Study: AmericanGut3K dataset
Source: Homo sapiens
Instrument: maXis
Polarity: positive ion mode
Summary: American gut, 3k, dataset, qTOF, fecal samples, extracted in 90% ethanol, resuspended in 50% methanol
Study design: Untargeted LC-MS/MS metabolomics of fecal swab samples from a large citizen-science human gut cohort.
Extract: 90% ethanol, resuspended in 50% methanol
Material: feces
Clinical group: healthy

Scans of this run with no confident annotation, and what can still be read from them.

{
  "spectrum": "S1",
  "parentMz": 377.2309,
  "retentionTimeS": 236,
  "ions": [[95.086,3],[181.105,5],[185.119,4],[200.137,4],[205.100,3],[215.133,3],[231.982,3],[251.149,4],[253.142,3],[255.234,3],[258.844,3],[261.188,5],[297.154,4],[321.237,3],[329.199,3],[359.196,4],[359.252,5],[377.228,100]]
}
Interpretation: Tentative composition C20H34NaO5+. A better scan would help confirm this.

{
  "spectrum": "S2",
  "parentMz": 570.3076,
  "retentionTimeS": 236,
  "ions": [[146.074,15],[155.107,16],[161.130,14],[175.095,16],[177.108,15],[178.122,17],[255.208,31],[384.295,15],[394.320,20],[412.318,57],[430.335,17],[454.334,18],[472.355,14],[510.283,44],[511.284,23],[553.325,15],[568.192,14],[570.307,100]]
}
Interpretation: Tentative composition C29H48NO8S+. A better scan would help confirm this.

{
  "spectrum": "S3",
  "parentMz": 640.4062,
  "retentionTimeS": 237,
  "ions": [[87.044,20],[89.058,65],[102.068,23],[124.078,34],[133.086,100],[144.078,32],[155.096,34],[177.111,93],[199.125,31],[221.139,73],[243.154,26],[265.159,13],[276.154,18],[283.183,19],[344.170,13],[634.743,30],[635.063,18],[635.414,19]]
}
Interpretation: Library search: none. Formula: undetermined. By mass alone: 133.086 C6H13O3+, 87.044 C4H7O2+.

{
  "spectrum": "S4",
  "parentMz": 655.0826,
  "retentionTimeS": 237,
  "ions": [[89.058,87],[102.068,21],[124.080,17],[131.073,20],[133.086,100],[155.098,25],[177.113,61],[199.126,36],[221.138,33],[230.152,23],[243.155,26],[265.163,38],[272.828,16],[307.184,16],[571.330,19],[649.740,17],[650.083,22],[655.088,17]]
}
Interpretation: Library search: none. Formula: undetermined. By mass alone: 133.086 C6H13O3+, 89.058 C4H9O2+.

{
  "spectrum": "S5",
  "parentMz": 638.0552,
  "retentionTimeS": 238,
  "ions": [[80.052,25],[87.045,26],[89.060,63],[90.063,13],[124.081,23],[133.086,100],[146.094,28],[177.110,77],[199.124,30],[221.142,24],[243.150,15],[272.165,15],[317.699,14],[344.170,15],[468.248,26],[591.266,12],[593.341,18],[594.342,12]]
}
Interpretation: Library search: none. Formula: undetermined. By mass alone: 89.060 C4H9O2+, 87.045 C4H7O2+.

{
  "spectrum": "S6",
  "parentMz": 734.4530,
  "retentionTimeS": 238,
  "ions": [[89.059,7,"C4H9O2+"],[133.087,4,"C6H13O3+"],[177.109,5],[197.117,2,"C11H17O3+"],[215.127,48,"C11H19O4+"],[216.127,2],[221.135,2],[257.137,3,"C13H21O5+"],[259.153,5,"C13H23O5+"],[285.167,2],[303.179,9,"C15H27O6+"],[353.205,2],[450.191,2],[699.421,6],[717.430,11,"C33H65O16+ (loss of NH3)"],[718.430,3],[732.455,2],[734.454,100,"precursor"]]
}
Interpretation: C33H68NO16+; most likely C33H64O16 as [M+NH4]+. No structure assigned. Estimated probability 0.89.
Ranked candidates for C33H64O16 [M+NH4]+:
  O=C(O)CCCCCCCC(=O)OCCOCCOCCOCCOCCOCCOCCOCCOCCOCCOCCOCCO (in silico), p=19%
  other, p=81%

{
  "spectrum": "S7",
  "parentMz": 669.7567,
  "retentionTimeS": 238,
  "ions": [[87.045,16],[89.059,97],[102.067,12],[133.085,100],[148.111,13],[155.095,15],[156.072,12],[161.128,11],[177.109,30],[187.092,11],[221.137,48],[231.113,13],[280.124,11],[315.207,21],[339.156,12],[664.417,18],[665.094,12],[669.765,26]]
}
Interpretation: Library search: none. Formula: undetermined. By mass alone: 148.111 C10H14N+, 89.059 C4H9O2+, 87.045 C4H7O2+.

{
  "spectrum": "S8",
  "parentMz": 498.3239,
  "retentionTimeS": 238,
  "ions": [[80.055,19],[89.057,42],[102.066,42],[111.073,12],[124.078,38],[133.085,100,"C6H13O3+"],[146.102,19],[155.098,26],[177.111,75],[188.106,23,"C12H14NO+"],[199.131,86,"C11H19O3+"],[200.132,14],[221.140,34,"C13H19NO2+•"],[243.150,17],[287.185,13],[463.277,19],[496.320,16],[498.319,18]]
}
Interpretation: Tentative composition C23H48NO10+. A better scan would help confirm this. Estimated probability 0.66.

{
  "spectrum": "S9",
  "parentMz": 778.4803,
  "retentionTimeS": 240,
  "ions": [[133.085,9,"C6H13O3+"],[177.112,3],[197.119,4],[215.127,51,"C11H19O4+"],[216.134,4],[217.129,3],[259.152,12,"C13H23O5+"],[303.178,7,"C15H27O6+"],[347.204,6,"C17H31O7+"],[391.227,4,"C26H31O3+"],[445.145,3],[589.862,3],[743.442,6,"C35H67O16+ (loss of H2O + NH3)"],[755.171,3],[761.450,5,"C35H69O17+ (loss of NH3)"],[762.459,3],[776.393,4],[778.481,100,"precursor"]]
}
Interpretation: C35H72NO17+; most likely C35H68O17 as [M+NH4]+. No structure assigned. A better scan would help confirm this. Estimated probability 0.89.
Ranked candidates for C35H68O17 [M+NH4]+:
  O=C(O)CCCCCCCC(=O)OCCOCCOCCOCCOCCOCCOCCOCCOCCOCCOCCOCCOCCO (in silico), p=16%
  other, p=84%

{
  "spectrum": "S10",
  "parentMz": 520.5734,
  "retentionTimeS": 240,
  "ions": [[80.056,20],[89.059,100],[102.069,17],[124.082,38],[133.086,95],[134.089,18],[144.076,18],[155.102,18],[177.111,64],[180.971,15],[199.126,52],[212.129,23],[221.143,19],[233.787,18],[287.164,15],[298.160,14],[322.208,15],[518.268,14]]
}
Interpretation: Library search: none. Formula: undetermined. By mass alone: 133.086 C6H13O3+, 89.059 C4H9O2+.

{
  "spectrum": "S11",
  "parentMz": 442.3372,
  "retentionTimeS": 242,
  "ions": [[80.951,11],[89.060,9,"C4H9O2+"],[117.090,41,"C6H13O2+"],[166.088,12],[171.115,8],[175.132,54,"C9H19O3+"],[221.175,7,"C11H25O4+"],[233.173,31,"C12H25O4+"],[302.153,7],[309.228,12],[367.270,10,"C18H39O7+ (loss of C3H9NO)"],[406.980,7],[407.186,8],[425.312,100,"C21H45O8+ (loss of NH3)"],[426.311,16],[427.328,10],[440.213,8],[442.338,38,"precursor"]]
}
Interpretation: [M+NH4]+ of C21H44O8; a weak lead is PPG (7), CC(O)COC(C)COC(C)COC(C)COC(C)COC(C)COC(C)CO or something close to it. Estimated probability 0.58.
Ranked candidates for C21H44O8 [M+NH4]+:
  PPG (7), CC(O)COC(C)COC(C)COC(C)COC(C)COC(C)COC(C)CO, p=43%
  other, p=57%

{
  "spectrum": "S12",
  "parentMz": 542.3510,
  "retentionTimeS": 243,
  "ions": [[87.043,12],[89.059,32,"C4H9O2+"],[102.069,9],[124.084,8],[131.065,8],[133.086,40,"C6H13O3+"],[155.099,15],[177.111,15],[188.100,10],[199.132,100,"C11H19O3+"],[200.135,18],[210.117,9],[283.176,8,"C12H27O7+"],[419.262,10],[507.285,11],[507.326,8],[507.495,10],[542.355,33,"precursor"]]
}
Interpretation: Tentative composition C25H52NO11+. A better scan would help confirm this. Estimated probability 0.79.

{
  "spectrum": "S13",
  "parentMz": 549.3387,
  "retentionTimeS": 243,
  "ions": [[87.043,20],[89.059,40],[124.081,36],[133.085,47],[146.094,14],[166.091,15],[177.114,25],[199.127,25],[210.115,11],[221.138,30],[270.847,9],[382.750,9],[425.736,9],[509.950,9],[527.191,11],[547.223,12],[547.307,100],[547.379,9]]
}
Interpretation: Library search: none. Formula: undetermined. By mass alone: 89.059 C4H9O2+, 87.043 C4H7O2+.

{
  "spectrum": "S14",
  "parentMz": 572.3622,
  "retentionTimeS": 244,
  "ions": [[87.040,20],[89.059,70,"C4H9O2+"],[117.093,15],[124.079,30],[133.086,100,"C6H13O3+"],[177.112,77],[188.103,18],[190.118,15],[199.125,23],[221.138,28,"C10H21O5+"],[229.142,97,"C12H21O4+"],[230.153,22,"C15H20NO+"],[537.321,23],[538.332,16],[555.338,23,"C26H51O12+ (loss of NH3)"],[556.047,15],[570.313,16],[572.367,47,"precursor"]]
}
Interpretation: Tentative composition C26H54NO12+. A better scan would help confirm this. Estimated probability 0.73.

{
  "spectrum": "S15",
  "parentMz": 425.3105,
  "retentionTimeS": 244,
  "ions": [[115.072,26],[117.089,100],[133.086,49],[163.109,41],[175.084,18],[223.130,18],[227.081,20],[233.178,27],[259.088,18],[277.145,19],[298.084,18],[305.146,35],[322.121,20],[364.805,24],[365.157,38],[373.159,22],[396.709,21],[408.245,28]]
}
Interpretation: Tentative composition C21H45O8+.

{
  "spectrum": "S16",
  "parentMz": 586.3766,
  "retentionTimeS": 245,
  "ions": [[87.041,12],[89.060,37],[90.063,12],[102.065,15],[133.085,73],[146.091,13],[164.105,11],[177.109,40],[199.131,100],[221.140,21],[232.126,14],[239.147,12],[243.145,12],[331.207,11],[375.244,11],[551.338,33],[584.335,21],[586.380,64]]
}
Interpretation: Tentative composition C27H56NO12+. A better scan would help confirm this.

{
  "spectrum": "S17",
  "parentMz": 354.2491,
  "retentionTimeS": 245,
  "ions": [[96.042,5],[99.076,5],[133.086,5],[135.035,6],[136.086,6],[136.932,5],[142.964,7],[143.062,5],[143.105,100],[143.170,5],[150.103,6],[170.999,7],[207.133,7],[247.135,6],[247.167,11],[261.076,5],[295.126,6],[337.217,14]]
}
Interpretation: The ion is C16H36NO7+. A better scan would help confirm this. Some main peaks are unassigned, so the spectrum may be mixed.

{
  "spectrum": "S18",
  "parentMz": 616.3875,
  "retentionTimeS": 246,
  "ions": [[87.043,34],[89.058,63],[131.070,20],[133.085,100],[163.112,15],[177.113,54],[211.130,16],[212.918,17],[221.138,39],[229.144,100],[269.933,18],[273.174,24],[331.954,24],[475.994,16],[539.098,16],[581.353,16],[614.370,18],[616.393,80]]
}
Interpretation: Tentative composition C28H58NO13+. A better scan would help confirm this.

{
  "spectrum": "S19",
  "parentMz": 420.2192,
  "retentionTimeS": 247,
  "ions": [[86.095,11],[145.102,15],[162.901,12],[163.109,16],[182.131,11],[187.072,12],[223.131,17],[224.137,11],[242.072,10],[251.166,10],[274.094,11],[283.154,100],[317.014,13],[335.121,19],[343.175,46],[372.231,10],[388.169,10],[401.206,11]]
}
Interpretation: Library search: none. Formula: undetermined. By mass alone: 145.102 C11H13+.

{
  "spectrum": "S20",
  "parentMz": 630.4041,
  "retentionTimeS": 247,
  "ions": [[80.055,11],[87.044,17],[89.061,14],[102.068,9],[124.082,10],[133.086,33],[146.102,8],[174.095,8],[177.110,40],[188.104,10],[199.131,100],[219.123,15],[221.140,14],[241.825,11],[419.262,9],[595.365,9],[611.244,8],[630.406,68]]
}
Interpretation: Tentative composition C29H60NO13+. A better scan would help confirm this.

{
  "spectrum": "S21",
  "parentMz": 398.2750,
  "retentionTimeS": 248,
  "ions": [[95.084,4],[141.130,4],[143.106,100,"C8H15O2+"],[144.115,4],[159.118,4],[171.070,3],[175.136,4],[183.151,4],[259.162,4],[263.089,4],[278.144,4],[284.180,4],[296.128,6],[339.215,4],[363.980,5],[367.000,6],[381.247,14,"C18H37O8+ (loss of NH3)"],[398.270,16,"precursor"]]
}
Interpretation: Tentative composition C18H40NO8+. Estimated probability 0.56.
Ranked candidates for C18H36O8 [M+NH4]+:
  CCCCCC(=O)OCCOCCOCCOCCOCCOCCO, p=9%
  CC(=O)CCCCOCCOCCOCCOCCOCCOCCO, p=8%
  OCCOCCOCCOC1(OCCOCCOCCO)CCCCC1, p=3%
  other, p=80%

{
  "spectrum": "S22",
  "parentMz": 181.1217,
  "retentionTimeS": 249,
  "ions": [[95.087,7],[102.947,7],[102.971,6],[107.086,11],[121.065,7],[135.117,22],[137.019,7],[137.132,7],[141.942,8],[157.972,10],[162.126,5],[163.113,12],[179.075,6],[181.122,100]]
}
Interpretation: C11H17O2+; most likely C11H16O2 as [M+H]+. No structure assigned.

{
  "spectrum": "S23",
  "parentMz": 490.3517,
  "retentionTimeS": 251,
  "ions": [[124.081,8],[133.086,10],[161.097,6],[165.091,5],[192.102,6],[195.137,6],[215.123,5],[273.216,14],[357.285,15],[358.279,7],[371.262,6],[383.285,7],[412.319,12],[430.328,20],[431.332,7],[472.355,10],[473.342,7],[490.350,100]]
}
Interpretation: The ion is C29H48NO5+. A better scan would help confirm this.

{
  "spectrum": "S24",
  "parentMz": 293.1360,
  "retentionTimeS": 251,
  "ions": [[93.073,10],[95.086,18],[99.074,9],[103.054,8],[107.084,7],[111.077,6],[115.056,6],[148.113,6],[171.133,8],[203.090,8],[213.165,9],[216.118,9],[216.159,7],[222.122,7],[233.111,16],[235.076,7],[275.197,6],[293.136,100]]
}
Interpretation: Tentative composition C14H22NaO5+.

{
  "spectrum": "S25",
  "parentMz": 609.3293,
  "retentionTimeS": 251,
  "ions": [[89.059,19],[148.075,23,"C9H10NO+"],[150.090,22],[166.086,100,"C9H12NO2+"],[168.098,24,"C4H14N3O4+"],[221.135,19],[265.159,13,"C19H21O+"],[273.157,14],[275.179,13,"C21H23+"],[291.170,56,"C16H23N2O3+"],[292.173,13],[293.182,30,"C11H25N4O5+"],[366.171,12,"C22H24NO4+"],[387.204,20],[541.163,12],[606.286,13],[607.309,31],[609.332,45,"precursor"]]
}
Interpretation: C33H45N4O7+; most likely C33H44N4O7 as [M+H]+. No structure assigned. Likely class: Tetrapyrroles and derivatives. A better scan would help confirm this. Estimated probability 0.81.
Ranked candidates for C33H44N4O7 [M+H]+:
  CCC1=C(C)C(Cc2[nH]c(Cc3[nH]c(CC4NC(=O)C(C)=C4CCO)c(C)c3CCC(=O)O)c(CCC(=O)O)c2C)NC1=O, p=25%
  CC=C1C(=O)NC(Cc2[nH]c(Cc3[nH]c(=CC4NC(=O)C(C)C4CC)c(=CO)c3CCC(=O)O)c(CCC(=O)O)c2C)C1C, p=3%
  CCC1C(=O)NC(Cc2[nH]c(Cc3[nH]c(C=C4NC(=O)C(C)C4CC)c(C)c3CCC(=O)O)c(CCC(=O)O)c2C)C1=CO, p=3%
  other, p=69%
